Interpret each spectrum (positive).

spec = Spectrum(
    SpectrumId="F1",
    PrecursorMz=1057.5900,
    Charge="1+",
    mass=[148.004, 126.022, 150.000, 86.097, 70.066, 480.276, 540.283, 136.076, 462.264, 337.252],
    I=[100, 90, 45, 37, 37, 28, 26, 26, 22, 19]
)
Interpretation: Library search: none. No formula scored well. By mass alone: 136.076 C8H10NO+, 86.097 C5H12N+, 70.066 C4H8N+. It comes off at 224 s.

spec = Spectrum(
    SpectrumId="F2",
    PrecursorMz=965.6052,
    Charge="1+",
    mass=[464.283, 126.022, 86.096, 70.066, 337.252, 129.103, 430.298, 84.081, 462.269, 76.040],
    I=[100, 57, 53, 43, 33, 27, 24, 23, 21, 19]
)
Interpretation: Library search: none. No formula scored well. By mass alone: 86.096 C5H12N+, 84.081 C5H10N+, 76.040 C2H6NO2+, 70.066 C4H8N+. It comes off at 247 s.

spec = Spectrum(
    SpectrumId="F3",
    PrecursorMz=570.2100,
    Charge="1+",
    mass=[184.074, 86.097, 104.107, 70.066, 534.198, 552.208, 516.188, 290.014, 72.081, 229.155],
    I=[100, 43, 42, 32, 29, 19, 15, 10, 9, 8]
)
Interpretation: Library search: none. No formula scored well. By mass alone: 104.107 C5H14NO+, 86.097 C5H12N+, 72.081 C4H10N+, 70.066 C4H8N+. It comes off at 221 s.

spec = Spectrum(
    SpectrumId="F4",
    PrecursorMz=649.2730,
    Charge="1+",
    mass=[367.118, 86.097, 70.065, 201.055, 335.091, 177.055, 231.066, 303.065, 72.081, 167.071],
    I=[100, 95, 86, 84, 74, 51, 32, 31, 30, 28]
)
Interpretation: Likely formula C35H40N2O10 ([M+H]+, ion C35H41N2O10+). It comes off at 244 s.
Candidates for C35H40N2O10 [M+H]+, with the chance of each: 10% COc1cc(C=CC(=O)NCCCCNC(=O)C=Cc2cc(OC)c3c(c2)C(CO)C(c2cc(OC)c(O)c(OC)c2)O3)ccc1O (in silico); 90% something else
Peak formulas, by exact mass: m/z 70.065 C4H8N+; m/z 72.081 C4H10N+; m/z 86.097 C5H12N+; m/z 167.071 C9H11O3+; m/z 177.055 C10H9O3+; m/z 201.055 C12H9O3+; m/z 231.066 C13H11O4+; m/z 303.065 C19H11O4+; m/z 335.091 C20H15O5+; m/z 367.118 C21H19O6+

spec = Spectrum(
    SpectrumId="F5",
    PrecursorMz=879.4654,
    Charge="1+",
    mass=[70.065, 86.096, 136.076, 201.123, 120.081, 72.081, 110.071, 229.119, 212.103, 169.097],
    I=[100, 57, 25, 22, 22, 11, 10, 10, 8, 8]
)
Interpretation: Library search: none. No formula scored well. By mass alone: 169.097 C8H13N2O2+, 136.076 C8H10NO+, 120.081 C8H10N+, 110.071 C5H8N3+, 86.096 C5H12N+, 72.081 C4H10N+, 70.065 C4H8N+. It comes off at 191 s.

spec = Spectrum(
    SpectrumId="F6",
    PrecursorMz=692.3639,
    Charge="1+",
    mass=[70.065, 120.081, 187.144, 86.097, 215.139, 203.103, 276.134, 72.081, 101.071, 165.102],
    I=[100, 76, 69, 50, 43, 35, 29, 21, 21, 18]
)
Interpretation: Likely formula C32H49N7O10 ([M+H]+, ion C32H50N7O10+). It comes off at 169 s.
Candidates for C32H49N7O10 [M+H]+, with the chance of each: 8% CC(C)CC(NC(=O)C(N)C(C)O)C(=O)NC(Cc1ccccc1)C(=O)NC(CCC(N)=O)C(=O)N1CCCC1C(=O)NC(CO)C(=O)O (in silico); 4% CCC(C)C(NC(=O)C(N)C(C)O)C(=O)NC(Cc1ccccc1)C(=O)NC(CCC(N)=O)C(=O)N1CCCC1C(=O)NC(CO)C(=O)O (in silico); 88% something else
Peak formulas, by exact mass: m/z 70.065 C4H8N+; m/z 72.081 C4H10N+; m/z 86.097 C5H12N+; m/z 101.071 C4H9N2O+; m/z 120.081 C8H10N+; m/z 165.102 C9H13N2O+; m/z 187.144 C9H19N2O2+; m/z 203.103 C8H15N2O4+; m/z 215.139 C10H19N2O3+; m/z 276.134 C14H18N3O3+

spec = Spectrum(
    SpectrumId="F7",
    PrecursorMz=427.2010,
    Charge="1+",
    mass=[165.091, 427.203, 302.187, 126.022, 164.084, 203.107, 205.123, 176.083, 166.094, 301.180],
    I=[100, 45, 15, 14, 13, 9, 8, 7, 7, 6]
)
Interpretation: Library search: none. Tentative formulas, best first: C19H31N4O5S+ (score 0.14, explains 100%). It comes off at 246 s.

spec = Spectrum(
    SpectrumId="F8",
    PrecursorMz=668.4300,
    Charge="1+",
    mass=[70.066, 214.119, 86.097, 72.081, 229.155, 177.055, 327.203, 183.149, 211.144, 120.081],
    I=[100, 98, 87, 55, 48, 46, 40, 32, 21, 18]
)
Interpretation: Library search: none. No formula scored well. By mass alone: 120.081 C8H10N+, 86.097 C5H12N+, 72.081 C4H10N+, 70.066 C4H8N+. It comes off at 218 s.

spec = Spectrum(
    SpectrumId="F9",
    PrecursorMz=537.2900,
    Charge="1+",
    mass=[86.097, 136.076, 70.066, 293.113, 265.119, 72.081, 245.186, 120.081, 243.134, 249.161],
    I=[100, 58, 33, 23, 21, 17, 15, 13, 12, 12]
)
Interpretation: Likely formula C26H40N4O8 ([M+H]+, ion C26H41N4O8+). It comes off at 186 s.
Peak formulas, by exact mass: m/z 70.066 C4H8N+; m/z 72.081 C4H10N+; m/z 86.097 C5H12N+; m/z 120.081 C8H10N+; m/z 136.076 C8H10NO+; m/z 243.134 C11H19N2O4+; m/z 245.186 C12H25N2O3+; m/z 249.161 C14H21N2O2+; m/z 265.119 C13H17N2O4+; m/z 293.113 C14H17N2O5+

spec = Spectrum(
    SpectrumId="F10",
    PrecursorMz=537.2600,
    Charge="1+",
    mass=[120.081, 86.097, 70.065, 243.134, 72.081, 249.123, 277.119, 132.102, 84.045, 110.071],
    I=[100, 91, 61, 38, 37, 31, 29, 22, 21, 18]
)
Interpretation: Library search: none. Tentative formulas, best first: C30H37N2O7+ (score 0.32, explains 96%). By mass alone: 132.102 C6H14NO2+, 120.081 C8H10N+, 110.071 C5H8N3+, 86.097 C5H12N+, 84.045 C4H6NO+, 72.081 C4H10N+, 70.065 C4H8N+. It comes off at 166 s.

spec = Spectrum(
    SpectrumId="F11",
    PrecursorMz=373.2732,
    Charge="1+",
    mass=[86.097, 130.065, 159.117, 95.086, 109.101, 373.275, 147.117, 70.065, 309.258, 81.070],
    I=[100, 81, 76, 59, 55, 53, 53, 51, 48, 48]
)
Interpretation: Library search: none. No formula scored well. Precursor loses CH2O2 + H2O to 309.258. By mass alone: 159.117 C12H15+, 147.117 C11H15+, 130.065 C9H8N+, 109.101 C8H13+, 95.086 C7H11+, 86.097 C5H12N+, 81.070 C6H9+, 70.065 C4H8N+. It comes off at 220 s.

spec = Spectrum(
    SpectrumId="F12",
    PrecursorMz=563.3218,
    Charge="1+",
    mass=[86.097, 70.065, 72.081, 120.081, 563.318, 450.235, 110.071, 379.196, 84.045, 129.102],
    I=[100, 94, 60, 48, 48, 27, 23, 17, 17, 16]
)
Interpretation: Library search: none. Tentative formulas, best first: C24H47N6O7S+ (score 0.11, explains 94%). By mass alone: 120.081 C8H10N+, 110.071 C5H8N3+, 86.097 C5H12N+, 84.045 C4H6NO+, 72.081 C4H10N+, 70.065 C4H8N+. It comes off at 174 s.

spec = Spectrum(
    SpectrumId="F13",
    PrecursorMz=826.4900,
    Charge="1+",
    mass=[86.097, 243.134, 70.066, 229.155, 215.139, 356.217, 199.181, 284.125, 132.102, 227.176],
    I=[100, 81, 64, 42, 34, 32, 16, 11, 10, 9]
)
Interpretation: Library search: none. No formula scored well. By mass alone: 132.102 C6H14NO2+, 86.097 C5H12N+, 70.066 C4H8N+. It comes off at 225 s.

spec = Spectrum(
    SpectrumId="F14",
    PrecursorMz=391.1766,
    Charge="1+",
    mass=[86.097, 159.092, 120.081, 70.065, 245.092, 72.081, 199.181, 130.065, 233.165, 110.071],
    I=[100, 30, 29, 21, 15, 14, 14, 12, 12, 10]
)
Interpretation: Likely H-trp-trp-oh, NC(Cc1c[nH]c2ccccc12)C(=O)NC(Cc1c[nH]c2ccccc12)C(=O)O or a close isomer (C22H22N4O3, [M+H]+). It comes off at 196 s.
Candidates for C22H22N4O3 [M+H]+, with the chance of each: 82% H-trp-trp-oh, NC(Cc1c[nH]c2ccccc12)C(=O)NC(Cc1c[nH]c2ccccc12)C(=O)O; 18% something else
Peak formulas, by exact mass: m/z 70.065 C4H8N+; m/z 72.081 C4H10N+; m/z 86.097 C5H12N+; m/z 110.071 C5H8N3+; m/z 120.081 C8H10N+; m/z 130.065 C9H8N+; m/z 159.092 C10H11N2+; m/z 245.092 C13H13N2O3+

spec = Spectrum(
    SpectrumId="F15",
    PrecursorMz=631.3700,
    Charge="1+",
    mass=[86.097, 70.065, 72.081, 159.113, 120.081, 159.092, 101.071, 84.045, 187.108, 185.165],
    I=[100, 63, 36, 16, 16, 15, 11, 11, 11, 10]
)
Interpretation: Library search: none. No formula scored well. By mass alone: 159.092 C10H11N2+, 120.081 C8H10N+, 101.071 C4H9N2O+, 86.097 C5H12N+, 84.045 C4H6NO+, 72.081 C4H10N+, 70.065 C4H8N+. It comes off at 194 s.

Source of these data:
Source: Mus musculus
Instrument: Q Exactive
Study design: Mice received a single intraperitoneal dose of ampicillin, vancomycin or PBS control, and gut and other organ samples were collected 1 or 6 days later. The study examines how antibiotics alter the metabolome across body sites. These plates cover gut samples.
Extract: methanol-water (1:1)
Method: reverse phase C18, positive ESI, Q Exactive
Data set: ABX 3D Mouse Plates 1-16
